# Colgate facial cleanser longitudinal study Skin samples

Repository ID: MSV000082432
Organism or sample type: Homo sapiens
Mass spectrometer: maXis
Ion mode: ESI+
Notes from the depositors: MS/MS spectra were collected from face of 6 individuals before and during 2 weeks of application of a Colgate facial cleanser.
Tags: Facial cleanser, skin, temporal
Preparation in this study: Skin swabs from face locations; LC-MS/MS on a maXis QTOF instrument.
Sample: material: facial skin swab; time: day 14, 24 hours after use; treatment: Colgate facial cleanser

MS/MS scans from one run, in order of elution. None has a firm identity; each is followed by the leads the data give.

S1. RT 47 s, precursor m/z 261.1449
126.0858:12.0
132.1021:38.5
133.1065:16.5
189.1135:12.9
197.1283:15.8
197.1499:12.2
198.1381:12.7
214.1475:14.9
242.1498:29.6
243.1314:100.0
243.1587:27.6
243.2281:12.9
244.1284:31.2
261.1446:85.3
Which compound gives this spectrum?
Best ion formula, uncertain: C11H21N2O5+.

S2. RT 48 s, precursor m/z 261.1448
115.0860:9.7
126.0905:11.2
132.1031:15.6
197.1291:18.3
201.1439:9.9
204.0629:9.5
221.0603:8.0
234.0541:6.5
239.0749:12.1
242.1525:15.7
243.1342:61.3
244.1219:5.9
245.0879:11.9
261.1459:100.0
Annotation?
[M+H]+ of C11H20N2O5; a weak lead is gamma-Glutamylleucine, CC(C)CC(NC(=O)CCC(N)C(=O)O)C(=O)O or something close to it. Estimated probability 0.54.
Peaks:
  m/z 115.0860 C5H11N2O+ (loss of C6H10O4)
  m/z 126.0905 C7H12NO+ (loss of C4H9NO4)
  m/z 197.1291 C10H17N2O2+ (loss of CH2O2 + H2O)
  m/z 243.1342 C11H19N2O4+ (loss of H2O)
  m/z 261.1459 precursor
Candidates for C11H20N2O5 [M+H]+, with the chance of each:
  gamma-Glutamylleucine, CC(C)CC(NC(=O)CCC(N)C(=O)O)C(=O)O: 0.54
  not listed: 0.46

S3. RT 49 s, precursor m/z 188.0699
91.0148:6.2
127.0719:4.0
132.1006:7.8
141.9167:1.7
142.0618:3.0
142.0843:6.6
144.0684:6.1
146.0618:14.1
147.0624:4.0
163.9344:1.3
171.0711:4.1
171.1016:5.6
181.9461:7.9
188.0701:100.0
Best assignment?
The ion is C11H10NO2+. This scan alone may not settle the call.

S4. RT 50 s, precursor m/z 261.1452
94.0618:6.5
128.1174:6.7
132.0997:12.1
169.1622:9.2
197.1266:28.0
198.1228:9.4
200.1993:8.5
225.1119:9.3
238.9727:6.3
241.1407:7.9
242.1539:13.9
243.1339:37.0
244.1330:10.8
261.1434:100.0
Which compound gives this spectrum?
The ion is C11H21N2O5+. This scan alone may not settle the call.

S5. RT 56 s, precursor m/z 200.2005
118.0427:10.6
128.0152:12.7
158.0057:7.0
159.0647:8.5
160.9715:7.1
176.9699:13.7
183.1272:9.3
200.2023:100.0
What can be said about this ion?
Best ion formula, uncertain: C12H26NO+.

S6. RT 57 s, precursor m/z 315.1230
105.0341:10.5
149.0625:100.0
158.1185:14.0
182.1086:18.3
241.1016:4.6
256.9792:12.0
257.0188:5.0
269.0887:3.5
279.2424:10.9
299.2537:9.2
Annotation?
[M+H]+ of C18H18O5, probably Diethylene glycol dibenzoate, O=C(OCCOCCOC(=O)c1ccccc1)c1ccccc1. Much of the strong signal is not assigned to this ion.

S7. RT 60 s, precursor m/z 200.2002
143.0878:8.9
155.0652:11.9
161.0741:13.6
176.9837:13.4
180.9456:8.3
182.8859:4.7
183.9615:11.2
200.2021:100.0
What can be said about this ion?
Best ion formula, uncertain: C12H26NO+.

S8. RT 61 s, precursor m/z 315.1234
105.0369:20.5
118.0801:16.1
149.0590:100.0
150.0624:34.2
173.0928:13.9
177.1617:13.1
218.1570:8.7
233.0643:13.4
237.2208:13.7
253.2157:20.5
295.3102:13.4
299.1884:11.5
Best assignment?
The ion is C18H19O5+. This scan alone may not settle the call. Much of the strong signal is not assigned to this ion.

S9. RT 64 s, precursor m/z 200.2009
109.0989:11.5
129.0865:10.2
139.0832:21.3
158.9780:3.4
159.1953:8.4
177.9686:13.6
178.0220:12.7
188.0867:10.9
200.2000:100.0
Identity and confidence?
Best ion formula, uncertain: C12H26NO+.

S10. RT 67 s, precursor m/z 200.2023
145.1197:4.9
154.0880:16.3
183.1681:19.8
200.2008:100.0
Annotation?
Best ion formula, uncertain: C12H26NO+. This scan alone may not settle the call.

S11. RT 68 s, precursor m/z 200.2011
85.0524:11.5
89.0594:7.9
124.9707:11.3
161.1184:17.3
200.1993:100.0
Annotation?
Best ion formula, uncertain: C12H26NO+.

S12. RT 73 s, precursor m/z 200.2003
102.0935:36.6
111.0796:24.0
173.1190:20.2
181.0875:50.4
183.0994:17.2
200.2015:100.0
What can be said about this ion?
Best ion formula, uncertain: C12H26NO+.

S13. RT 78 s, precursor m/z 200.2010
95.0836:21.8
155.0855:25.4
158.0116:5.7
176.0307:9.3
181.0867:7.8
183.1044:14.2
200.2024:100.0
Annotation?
Best ion formula, uncertain: C12H26NO+.

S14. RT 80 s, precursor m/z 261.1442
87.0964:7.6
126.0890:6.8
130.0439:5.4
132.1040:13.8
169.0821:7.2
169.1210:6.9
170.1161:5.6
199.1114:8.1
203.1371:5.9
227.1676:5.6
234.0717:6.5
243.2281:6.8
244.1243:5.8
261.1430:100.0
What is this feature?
The ion is C11H21N2O5+. This scan alone may not settle the call.

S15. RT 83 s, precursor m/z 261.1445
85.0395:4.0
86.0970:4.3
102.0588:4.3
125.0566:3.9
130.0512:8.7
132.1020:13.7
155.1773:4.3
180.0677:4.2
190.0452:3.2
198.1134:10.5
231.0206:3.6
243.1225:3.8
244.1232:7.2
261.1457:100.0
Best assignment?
[M+H]+ of C11H20N2O5; a weak lead is gamma-Glutamylleucine, CC(C)CC(NC(=O)CCC(N)C(=O)O)C(=O)O or something close to it.
